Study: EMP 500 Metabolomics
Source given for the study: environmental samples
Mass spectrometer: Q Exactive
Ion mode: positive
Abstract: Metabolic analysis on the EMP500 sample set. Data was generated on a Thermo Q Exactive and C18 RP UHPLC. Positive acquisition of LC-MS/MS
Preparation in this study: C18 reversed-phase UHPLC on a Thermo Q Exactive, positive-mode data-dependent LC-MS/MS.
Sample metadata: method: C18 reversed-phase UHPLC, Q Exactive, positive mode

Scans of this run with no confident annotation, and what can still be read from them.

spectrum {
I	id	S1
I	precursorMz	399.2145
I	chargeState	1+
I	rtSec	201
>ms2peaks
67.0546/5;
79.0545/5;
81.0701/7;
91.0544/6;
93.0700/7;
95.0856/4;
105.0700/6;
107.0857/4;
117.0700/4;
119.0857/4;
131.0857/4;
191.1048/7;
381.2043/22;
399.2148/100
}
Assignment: Ranked ion formulas (unconfirmed): C22H32NaO5+ 0.57. If right, neutral C22H32O5, [M+Na]+. Under C22H32NaO5+: assigned ions: 381.2043 C22H30NaO4+, 81.0701 C6H9+. Mass differences fit H2O to 381.2043.

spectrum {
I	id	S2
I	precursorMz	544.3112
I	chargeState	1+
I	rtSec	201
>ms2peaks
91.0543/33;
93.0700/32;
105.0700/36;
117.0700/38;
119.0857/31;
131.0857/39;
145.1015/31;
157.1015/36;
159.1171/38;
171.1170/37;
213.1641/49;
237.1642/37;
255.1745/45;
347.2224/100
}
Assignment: Assigned ions: 347.2224 C21H31O4+, 213.1641 C16H21+. Ion formula probably C27H46NO10+. Estimated probability 0.57.

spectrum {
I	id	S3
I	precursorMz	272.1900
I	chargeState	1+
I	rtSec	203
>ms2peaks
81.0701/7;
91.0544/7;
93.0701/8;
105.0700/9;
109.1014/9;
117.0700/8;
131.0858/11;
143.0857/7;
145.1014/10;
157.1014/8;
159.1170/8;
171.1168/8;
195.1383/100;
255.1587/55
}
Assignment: Low-mass fragments fit 109.1014 C8H13+, 93.0701 C7H9+, 81.0701 C6H9+.

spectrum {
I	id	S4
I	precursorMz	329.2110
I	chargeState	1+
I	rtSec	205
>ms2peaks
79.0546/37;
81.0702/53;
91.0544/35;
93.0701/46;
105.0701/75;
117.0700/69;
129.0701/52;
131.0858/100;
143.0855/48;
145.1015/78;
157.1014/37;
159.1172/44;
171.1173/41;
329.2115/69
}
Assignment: Ranked ion formulas (unconfirmed): C21H29O3+ 0.89. Under C21H29O3+: main product ions: 117.0700 C9H9+, 105.0701 C8H9+.

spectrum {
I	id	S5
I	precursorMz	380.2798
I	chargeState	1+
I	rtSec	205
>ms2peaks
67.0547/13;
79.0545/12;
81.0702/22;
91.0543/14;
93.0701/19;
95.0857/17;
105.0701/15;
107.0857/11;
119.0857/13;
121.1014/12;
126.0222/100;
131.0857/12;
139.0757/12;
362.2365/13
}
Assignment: Likely formula C22H34O4 ([M+NH4]+, ion C22H38NO4+). Estimated probability 0.85.

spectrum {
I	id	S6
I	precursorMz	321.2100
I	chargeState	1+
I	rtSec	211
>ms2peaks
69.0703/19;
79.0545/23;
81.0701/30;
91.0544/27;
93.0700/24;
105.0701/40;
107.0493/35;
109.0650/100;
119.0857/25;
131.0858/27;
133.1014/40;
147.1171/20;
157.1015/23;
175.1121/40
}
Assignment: Ranked ion formulas (unconfirmed): C16H33O4S+ 0.85. If right, neutral C16H32O4S, [M+H]+. Under C16H33O4S+: assigned ions: 109.0650 C7H9O+, 105.0701 C8H9+.

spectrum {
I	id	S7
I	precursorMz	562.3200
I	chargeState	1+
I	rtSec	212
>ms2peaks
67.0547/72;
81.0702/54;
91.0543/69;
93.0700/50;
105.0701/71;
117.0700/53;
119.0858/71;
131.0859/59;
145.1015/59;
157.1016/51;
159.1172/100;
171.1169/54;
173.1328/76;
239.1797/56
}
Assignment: Ranked ion formulas (unconfirmed): C27H48NO11+ 0.24; C31H48NO6S+ 0.11. Low-mass fragments fit 173.1328 C13H17+, 159.1172 C12H15+, 119.0858 C9H11+, 105.0701 C8H9+, 67.0547 C5H7+.

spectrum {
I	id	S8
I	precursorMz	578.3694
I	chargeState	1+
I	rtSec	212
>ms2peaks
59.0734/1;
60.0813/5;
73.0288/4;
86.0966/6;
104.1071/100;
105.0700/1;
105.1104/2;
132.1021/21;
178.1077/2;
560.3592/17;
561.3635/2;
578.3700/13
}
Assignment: Peaks explained: 560.3592 C32H50NO7+, 132.1021 C6H14NO2+, 104.1071 C5H14NO+, 86.0966 C5H12N+, 73.0288 C3H5O2+, 60.0813 C3H10N+. Ion formula probably C32H52NO8+. Estimated probability 0.52.

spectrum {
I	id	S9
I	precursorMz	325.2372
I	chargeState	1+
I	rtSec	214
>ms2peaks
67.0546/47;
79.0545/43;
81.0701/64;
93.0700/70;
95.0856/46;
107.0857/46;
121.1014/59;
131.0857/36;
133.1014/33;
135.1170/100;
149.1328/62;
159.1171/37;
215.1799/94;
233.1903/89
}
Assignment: Assigned ions: 233.1903 C16H25O+, 215.1799 C16H23+, 135.1170 C10H15+, 93.0700 C7H9+. Likely the lipid MG 16:3 (C19H32O4, [M+H]+). Estimated probability 0.87.

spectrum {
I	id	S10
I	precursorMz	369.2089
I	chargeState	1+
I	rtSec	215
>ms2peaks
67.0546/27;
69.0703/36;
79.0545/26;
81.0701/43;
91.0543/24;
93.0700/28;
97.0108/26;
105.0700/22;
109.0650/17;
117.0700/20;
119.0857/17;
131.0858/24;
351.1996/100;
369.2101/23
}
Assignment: Ranked ion formulas (unconfirmed): C20H33O4S+ 0.84. Under C20H33O4S+: fragment formulas: 351.1996 C20H31O3S+, 93.0700 C7H9+, 81.0701 C6H9+, 79.0545 C6H7+, 69.0703 C5H9+, 67.0546 C5H7+. Mass differences fit H2O to 351.1996.

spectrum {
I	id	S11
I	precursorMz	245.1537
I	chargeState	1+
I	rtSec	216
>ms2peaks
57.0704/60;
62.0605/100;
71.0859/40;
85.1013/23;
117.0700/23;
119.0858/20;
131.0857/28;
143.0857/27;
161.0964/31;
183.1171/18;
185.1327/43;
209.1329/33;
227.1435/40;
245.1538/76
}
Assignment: Fragment formulas: 227.1435 C16H19O+, 209.1329 C16H17+, 185.1327 C14H17+, 161.0964 C11H13O+, 71.0859 C5H11+, 57.0704 C4H9+. Ion formula C16H21O2+; adduct and structure open. Estimated probability 0.99.

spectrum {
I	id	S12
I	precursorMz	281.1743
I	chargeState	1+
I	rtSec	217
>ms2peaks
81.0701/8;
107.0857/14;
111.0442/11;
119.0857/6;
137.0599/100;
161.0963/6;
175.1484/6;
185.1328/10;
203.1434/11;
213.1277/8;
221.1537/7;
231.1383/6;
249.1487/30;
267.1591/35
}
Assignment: Fragments: 267.1591 C15H23O4+, 137.0599 C8H9O2+. Likely formula C16H24O4 ([M+H]+, ion C16H25O4+). Estimated probability 0.86.

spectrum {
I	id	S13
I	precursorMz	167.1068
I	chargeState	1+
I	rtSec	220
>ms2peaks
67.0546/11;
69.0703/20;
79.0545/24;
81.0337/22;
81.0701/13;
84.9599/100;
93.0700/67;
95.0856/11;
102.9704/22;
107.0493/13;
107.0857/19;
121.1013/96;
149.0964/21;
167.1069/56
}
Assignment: Peaks explained: 93.0700 C7H9+, 81.0337 C5H5O+, 79.0545 C6H7+. Ion formula C10H15O2+; adduct and structure open. Estimated probability 1.00.

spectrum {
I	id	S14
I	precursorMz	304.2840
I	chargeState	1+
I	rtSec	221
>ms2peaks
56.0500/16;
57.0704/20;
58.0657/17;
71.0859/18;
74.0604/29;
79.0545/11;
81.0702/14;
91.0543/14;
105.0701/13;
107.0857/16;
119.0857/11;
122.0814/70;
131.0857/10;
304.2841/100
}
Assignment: Fragments: 122.0814 C4H12NO3+, 74.0604 C3H8NO+, 71.0859 C5H11+, 58.0657 C3H8N+, 57.0704 C4H9+, 56.0500 C3H6N+. [M+H]+ of C17H37NO3; a weak lead is N,N-bis(2-hydroxyethyl)tridecan-1-amine oxide, CCCCCCCCCCCCC[N+]([O-])(CCO)CCO or something close to it. Estimated probability 0.52.
Possible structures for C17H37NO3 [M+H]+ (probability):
- N,N-bis(2-hydroxyethyl)tridecan-1-amine oxide, CCCCCCCCCCCCC[N+]([O-])(CCO)CCO, p=52%
- not listed, p=48%

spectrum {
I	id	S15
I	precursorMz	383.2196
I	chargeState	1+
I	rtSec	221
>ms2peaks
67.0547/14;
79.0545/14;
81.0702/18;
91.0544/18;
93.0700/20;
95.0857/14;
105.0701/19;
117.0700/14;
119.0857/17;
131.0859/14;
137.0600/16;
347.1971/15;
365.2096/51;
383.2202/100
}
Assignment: Fragments: 365.2096 C22H30NaO3+, 93.0700 C7H9+. Likely formula C22H32O4 ([M+Na]+, ion C22H32NaO4+). Estimated probability 0.73.
Possible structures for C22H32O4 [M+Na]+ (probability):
- Iloprost, CC#CCC(C)C(O)C=CC1C(O)CC2CC(=CCCCC(=O)O)CC21, p=34%
- not listed, p=66%

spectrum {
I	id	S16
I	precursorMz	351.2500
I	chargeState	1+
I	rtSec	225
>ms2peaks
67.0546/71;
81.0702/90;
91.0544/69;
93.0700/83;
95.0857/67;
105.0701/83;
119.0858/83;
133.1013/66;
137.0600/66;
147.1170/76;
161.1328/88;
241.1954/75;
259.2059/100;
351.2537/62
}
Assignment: Ranked ion formulas (unconfirmed): C19H36NaO4+ 0.10. Low-mass fragments fit 147.1170 C11H15+, 119.0858 C9H11+, 105.0701 C8H9+, 93.0700 C7H9+, 81.0702 C6H9+.

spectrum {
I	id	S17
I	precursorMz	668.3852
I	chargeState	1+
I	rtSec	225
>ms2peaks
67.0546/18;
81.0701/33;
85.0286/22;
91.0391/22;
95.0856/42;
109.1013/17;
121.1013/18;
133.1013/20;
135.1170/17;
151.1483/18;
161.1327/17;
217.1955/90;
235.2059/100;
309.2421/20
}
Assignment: Fragments: 235.2059 C16H27O+, 217.1955 C16H25+, 95.0856 C7H11+, 81.0701 C6H9+. Ion formula probably C31H58NO14+.

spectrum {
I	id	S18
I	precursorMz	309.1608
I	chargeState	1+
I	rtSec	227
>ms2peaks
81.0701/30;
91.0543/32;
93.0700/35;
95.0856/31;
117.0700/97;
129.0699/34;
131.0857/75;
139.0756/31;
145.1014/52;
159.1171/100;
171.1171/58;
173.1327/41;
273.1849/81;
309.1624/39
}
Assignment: Main product ions: 273.1849 C18H25O2+, 173.1327 C13H17+, 171.1171 C13H15+, 159.1171 C12H15+, 117.0700 C9H9+, 93.0700 C7H9+. Ion formula probably C18H26ClO2+. Estimated probability 0.69.

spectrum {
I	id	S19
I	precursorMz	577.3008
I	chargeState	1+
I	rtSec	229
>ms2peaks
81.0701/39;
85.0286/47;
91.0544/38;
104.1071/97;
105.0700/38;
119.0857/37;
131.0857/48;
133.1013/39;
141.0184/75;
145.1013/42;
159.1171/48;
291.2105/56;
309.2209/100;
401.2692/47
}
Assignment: Peaks explained: 309.2209 C22H29O+, 141.0184 C6H5O4+. Ion formula probably C31H45O10+. Estimated probability 0.59.

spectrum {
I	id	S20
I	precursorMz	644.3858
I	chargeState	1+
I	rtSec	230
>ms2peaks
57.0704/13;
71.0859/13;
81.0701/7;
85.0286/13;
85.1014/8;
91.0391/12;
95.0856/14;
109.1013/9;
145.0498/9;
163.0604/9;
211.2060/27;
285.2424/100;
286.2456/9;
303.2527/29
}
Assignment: Fragment formulas: 303.2527 C17H35O4+, 285.2424 C17H33O3+, 211.2060 C14H27O+, 95.0856 C7H11+. Ion formula probably C29H58NO14+.

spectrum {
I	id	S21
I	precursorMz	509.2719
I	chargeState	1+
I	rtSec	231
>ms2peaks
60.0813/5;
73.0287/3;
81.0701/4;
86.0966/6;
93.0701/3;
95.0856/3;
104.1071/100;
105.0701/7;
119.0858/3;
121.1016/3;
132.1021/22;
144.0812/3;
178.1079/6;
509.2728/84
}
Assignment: Low-mass fragments fit 105.0701 C8H9+, 104.1071 C5H14NO+, 86.0966 C5H12N+, 60.0813 C3H10N+. Often a marker: 104.1071 (choline); isomers are possible.

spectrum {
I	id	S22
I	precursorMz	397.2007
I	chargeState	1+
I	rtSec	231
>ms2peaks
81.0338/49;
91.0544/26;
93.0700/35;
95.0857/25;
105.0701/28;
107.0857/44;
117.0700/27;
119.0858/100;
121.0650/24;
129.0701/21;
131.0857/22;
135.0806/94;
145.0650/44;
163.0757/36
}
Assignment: Fragment formulas: 163.0757 C10H11O2+, 145.0650 C10H9O+, 135.0806 C9H11O+, 119.0858 C9H11+, 107.0857 C8H11+, 81.0338 C5H5O+. Ion formula probably C24H29O5+. Estimated probability 0.59.

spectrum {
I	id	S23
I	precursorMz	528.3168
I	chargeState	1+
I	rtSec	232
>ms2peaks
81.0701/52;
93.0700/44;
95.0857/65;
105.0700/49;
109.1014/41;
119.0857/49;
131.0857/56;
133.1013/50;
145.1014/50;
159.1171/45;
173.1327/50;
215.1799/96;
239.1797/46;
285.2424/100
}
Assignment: Main product ions: 285.2424 C17H33O3+, 215.1799 C16H23+, 95.0857 C7H11+, 81.0701 C6H9+. Ion formula probably C27H46NO9+. Estimated probability 0.60.

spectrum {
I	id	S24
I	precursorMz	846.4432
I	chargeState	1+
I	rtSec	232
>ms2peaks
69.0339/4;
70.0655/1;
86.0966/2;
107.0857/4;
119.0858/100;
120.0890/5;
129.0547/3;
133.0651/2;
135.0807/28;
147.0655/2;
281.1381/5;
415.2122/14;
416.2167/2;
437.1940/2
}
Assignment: Ion formula probably C48H64NO12+. Another ion of the same compound would help confirm this. Estimated probability 0.70.

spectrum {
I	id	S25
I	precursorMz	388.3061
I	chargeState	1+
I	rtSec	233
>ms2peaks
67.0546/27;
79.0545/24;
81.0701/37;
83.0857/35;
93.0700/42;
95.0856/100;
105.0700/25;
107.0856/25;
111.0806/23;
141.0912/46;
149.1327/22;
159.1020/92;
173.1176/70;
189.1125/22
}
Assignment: Main product ions: 159.1020 C8H15O3+, 95.0856 C7H11+. Ion formula probably C21H42NO5+. Estimated probability 0.58.

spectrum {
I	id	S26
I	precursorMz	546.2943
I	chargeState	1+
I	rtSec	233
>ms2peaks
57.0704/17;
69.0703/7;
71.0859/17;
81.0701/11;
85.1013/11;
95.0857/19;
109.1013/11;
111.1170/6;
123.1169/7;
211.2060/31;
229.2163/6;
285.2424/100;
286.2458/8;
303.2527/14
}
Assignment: Assigned ions: 285.2424 C17H33O3+, 211.2060 C14H27O+, 95.0857 C7H11+. A weak lead: SQMG 14:0, C23H44O11S, [M+NH4]+. Estimated probability 0.65.

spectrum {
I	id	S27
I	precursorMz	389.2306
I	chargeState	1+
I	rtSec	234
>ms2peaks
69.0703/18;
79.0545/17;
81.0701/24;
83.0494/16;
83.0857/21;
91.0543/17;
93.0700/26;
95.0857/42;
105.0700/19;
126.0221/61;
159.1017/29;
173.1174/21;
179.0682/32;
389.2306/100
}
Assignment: Likely formula C21H34O5 ([M+Na]+, ion C21H34NaO5+). This scan alone may not settle the call. Estimated probability 0.79.

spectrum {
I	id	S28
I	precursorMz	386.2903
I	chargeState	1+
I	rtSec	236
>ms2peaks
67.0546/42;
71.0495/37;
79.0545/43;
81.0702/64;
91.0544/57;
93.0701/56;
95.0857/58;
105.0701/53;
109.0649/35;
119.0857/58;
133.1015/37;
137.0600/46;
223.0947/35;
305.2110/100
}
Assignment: Peaks explained: 305.2110 C19H29O3+, 119.0857 C9H11+, 81.0702 C6H9+. Likely formula C21H36O5 ([M+NH4]+, ion C21H40NO5+). Estimated probability 0.88.

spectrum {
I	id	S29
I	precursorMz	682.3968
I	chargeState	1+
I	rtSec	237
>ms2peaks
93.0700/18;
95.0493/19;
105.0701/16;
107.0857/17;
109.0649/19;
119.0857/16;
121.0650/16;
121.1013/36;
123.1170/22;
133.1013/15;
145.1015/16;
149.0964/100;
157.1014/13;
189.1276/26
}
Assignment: Ranked ion formulas (unconfirmed): C39H56NO9+ 0.11. Low-mass fragments fit 149.0964 C10H13O+, 123.1170 C9H15+, 119.0857 C9H11+, 107.0857 C8H11+, 93.0700 C7H9+.
